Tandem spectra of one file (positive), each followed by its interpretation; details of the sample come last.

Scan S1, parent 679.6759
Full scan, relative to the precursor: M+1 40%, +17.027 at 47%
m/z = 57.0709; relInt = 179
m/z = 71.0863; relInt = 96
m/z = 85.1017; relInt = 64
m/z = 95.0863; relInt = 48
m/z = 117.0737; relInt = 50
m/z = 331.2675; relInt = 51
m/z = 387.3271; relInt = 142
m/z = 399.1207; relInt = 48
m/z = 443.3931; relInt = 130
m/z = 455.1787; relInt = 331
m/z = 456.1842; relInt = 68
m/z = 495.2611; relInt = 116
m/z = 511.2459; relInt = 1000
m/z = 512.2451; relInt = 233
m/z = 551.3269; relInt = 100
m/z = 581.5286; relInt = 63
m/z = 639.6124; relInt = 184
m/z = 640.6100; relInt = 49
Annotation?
Small ions: 85.1017 C6H13+, 71.0863 C5H11+. tR 18.2 min. CE 30.

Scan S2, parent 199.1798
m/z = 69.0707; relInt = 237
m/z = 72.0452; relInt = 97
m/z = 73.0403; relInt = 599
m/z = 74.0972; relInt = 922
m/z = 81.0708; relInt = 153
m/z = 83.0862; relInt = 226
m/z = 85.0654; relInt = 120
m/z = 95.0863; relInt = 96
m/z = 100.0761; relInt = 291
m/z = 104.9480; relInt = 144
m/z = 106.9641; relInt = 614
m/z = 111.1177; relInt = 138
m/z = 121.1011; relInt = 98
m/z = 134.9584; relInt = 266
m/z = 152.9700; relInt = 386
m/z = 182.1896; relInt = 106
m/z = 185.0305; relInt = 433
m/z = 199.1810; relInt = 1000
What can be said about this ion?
Likely formula C11H22N2O ([M+H]+, ion C11H23N2O+). tR 18.2 min. CE 30.
Structure candidates for C11H22N2O [M+H]+, most likely first: 3-cyclohexyl-1,1-diethylurea, CCN(CC)C(=O)NC1CCCCC1 10% | none of these 90%
Fragment ions: 199.1810 precursor | 121.1011 C9H13+ | 111.1177 C8H15+ | 100.0761 C5H10NO+ | 95.0863 C7H11+ | 85.0654 C5H9O+ | 83.0862 C6H11+ | 81.0708 C6H9+ | 74.0972 C4H12N+ | 73.0403 C2H5N2O+ | 72.0452 C3H6NO+ | 69.0707 C5H9+

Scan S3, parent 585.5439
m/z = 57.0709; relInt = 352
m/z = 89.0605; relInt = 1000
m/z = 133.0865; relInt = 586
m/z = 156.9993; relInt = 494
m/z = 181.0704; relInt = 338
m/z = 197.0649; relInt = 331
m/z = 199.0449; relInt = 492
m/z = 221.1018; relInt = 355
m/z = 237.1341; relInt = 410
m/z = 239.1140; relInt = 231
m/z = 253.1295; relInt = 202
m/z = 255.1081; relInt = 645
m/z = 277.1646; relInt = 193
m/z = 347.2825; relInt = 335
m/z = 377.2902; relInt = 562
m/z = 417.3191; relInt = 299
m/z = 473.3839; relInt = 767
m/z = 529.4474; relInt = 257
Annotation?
Small ions: 133.0865 C6H13O3+, 89.0605 C4H9O2+. Possible markers: 133.0865 (polyethylene glycol unit), 89.0605 (polyethylene glycol unit). tR 18.3 min. CE 30.

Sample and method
Source: Homo sapiens
MS platform: Agilent 6545 QTOF
Preparation in this study: Cells washed with PBS, extracted with ice-cold 80% methanol by freeze-thaw cycles, lyophilized; reversed-phase C18 LC with Agilent 6545 QTOF, m/z 100-1200, DDA MS/MS.
Material: breast cancer cells
Extract: 80% methanol
Genotype: KDM2B knockdown (shKDM2B)
Strain: MDA-MB-231
This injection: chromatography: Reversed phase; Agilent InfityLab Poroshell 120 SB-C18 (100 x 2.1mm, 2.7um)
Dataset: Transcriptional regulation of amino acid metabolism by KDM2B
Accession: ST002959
